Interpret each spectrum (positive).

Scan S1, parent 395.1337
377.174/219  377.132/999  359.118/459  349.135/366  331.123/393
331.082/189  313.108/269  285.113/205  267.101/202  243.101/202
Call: No confident match or formula. Observed at 2.7 min.

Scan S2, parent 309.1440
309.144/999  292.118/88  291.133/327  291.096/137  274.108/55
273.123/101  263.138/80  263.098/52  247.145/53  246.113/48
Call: Unassigned. Observed at 2.7 min.

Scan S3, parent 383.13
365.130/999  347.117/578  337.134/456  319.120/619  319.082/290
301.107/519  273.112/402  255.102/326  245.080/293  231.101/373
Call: Probably not a sample metabolite as such: calcium adduct ion, CaC18H28O4Cl+. Observed at 2.9 min.

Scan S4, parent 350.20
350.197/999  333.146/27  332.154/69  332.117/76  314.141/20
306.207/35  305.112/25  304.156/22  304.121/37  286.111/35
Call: Unknown. Observed at 2.7 min.

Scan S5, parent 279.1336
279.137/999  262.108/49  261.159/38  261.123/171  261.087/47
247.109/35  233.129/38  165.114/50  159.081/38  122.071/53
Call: Small ions: 122.071 C6H8N3+. Observed at 2.7 min.

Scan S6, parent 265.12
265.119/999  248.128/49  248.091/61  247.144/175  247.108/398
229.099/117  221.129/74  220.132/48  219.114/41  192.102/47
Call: No confident match or formula. Observed at 2.7 min.

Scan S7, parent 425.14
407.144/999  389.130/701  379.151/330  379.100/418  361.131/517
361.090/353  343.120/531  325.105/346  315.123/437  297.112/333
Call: Probably not a sample metabolite as such: calcium adduct ion, CaC15H31NO8S+. This scan alone may not settle the call. Observed at 2.9 min.

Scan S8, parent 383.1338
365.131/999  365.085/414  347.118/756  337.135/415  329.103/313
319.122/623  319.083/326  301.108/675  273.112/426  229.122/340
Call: Unknown. Observed at 2.7 min.

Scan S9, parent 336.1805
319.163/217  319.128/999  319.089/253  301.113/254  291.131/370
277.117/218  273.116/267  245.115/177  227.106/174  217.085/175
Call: Unassigned. Observed at 2.8 min.

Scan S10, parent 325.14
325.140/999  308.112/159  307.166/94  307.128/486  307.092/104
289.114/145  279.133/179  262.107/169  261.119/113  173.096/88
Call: Unknown. Observed at 2.6 min.

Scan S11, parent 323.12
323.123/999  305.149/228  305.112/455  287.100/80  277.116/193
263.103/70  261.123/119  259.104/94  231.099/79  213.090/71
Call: No annotation. Observed at 2.7 min.

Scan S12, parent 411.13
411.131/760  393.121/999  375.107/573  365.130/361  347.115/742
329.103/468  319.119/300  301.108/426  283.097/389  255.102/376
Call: Not annotated. Observed at 2.9 min.

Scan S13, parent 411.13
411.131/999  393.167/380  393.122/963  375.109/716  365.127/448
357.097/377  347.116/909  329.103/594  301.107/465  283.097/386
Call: Not annotated. Observed at 2.8 min.

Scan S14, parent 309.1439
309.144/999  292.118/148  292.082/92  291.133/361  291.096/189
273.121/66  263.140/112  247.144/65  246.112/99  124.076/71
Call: Small ions: 124.076 C7H10NO+. Observed at 2.9 min.

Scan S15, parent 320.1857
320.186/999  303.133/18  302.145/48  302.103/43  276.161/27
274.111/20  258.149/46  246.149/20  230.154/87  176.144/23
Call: No annotation. Observed at 2.7 min.

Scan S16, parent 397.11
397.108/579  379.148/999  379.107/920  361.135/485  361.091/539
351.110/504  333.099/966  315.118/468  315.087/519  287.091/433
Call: Probably not a sample metabolite as such: calcium adduct ion, CaC16H25N2O5S+. Observed at 2.7 min.

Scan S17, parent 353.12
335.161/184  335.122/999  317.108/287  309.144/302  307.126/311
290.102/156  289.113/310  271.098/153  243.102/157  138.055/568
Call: Probably not a sample metabolite as such: calcium adduct ion, CaC15H25N2O3S+. Observed at 2.7 min.

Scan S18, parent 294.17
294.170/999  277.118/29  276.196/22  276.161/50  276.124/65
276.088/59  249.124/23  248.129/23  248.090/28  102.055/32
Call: Small ions: 102.055 C4H8NO2+. Observed at 2.6 min.

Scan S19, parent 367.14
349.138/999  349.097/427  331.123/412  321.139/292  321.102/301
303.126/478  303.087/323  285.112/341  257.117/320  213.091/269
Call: Unknown. Observed at 2.9 min.

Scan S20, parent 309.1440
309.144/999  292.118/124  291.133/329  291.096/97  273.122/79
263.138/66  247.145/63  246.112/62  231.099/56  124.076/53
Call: Small ions: 124.076 C7H10NO+. Observed at 2.8 min.

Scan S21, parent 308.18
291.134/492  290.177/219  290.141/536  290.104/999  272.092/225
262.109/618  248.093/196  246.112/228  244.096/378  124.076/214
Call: Small ions: 124.076 C7H10NO+. Observed at 2.6 min.

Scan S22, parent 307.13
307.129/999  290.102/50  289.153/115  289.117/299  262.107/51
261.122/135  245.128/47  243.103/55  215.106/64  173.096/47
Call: Not annotated. Observed at 2.8 min.

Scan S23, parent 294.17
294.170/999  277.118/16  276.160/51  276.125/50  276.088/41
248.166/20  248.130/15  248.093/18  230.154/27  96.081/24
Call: Small ions: 96.081 C6H10N+. Observed at 2.8 min.

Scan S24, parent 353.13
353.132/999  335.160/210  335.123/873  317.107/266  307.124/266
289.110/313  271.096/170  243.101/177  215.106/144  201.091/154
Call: Likely metal adduct ion. Observed at 2.7 min.

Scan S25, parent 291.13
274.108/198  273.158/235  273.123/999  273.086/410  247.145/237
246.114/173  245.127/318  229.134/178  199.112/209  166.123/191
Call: Small ions: 166.123 C10H16NO+. Observed at 2.7 min.

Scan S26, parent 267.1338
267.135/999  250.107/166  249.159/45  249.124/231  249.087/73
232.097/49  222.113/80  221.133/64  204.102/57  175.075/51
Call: Unknown. Observed at 2.7 min.

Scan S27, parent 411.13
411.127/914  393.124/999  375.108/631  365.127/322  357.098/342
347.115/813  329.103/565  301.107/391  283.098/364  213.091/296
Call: Not annotated. Observed at 2.7 min.

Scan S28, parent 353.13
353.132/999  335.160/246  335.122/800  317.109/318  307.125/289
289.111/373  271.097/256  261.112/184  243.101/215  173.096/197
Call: Probably not a sample metabolite as such: calcium adduct ion, CaC16H26N2O2Cl+. Observed at 2.8 min.

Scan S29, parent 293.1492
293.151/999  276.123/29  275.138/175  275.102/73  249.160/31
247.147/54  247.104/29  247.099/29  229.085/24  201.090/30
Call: No confident match or formula. Observed at 2.9 min.

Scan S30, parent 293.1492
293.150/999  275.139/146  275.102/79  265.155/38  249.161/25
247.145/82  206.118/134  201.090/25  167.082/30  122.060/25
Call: Small ions: 167.082 C8H11N2O2+, 122.060 C7H8NO+. Observed at 2.8 min.

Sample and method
Source given for the study: environmental samples
Mass spectrometer: Q Exactive
This injection: method: C18 reverse phase, positive ESI, Q Exactive; material: seawater dissolved organic matter; extract: PPL solid-phase extraction, methanol elution
Study: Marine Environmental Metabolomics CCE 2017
